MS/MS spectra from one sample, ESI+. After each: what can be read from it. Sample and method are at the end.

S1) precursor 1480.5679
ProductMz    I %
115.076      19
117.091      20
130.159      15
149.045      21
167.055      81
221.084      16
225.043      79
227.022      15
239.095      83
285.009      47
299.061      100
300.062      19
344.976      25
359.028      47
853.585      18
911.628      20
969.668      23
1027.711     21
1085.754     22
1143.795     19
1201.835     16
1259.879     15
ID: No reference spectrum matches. Formula: undetermined. Low-mass fragments fit 130.159 C8H20N+. Eluted at 88.5 min.

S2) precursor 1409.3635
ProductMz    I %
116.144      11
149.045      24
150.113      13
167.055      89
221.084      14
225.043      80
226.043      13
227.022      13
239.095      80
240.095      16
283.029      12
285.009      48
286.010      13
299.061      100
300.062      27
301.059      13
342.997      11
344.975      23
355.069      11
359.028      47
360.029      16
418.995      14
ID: Reads as siloxane background ion. Estimated probability 0.95. Eluted at 88.5 min.

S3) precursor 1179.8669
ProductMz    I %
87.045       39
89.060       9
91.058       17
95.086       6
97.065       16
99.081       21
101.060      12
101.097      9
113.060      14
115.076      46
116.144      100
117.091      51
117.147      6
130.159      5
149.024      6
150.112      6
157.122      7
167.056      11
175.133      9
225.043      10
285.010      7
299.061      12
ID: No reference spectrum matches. Formula: undetermined. Low-mass fragments fit 150.112 C6H16NO3+, 130.159 C8H20N+, 116.144 C7H18N+, 89.060 C4H9O2+, 87.045 C4H7O2+. Eluted at 88.5 min.

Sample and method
Organism or sample type: Theonella swinhoei
Acquired on: Q Exactive
Strain: yellow chemotype
Study: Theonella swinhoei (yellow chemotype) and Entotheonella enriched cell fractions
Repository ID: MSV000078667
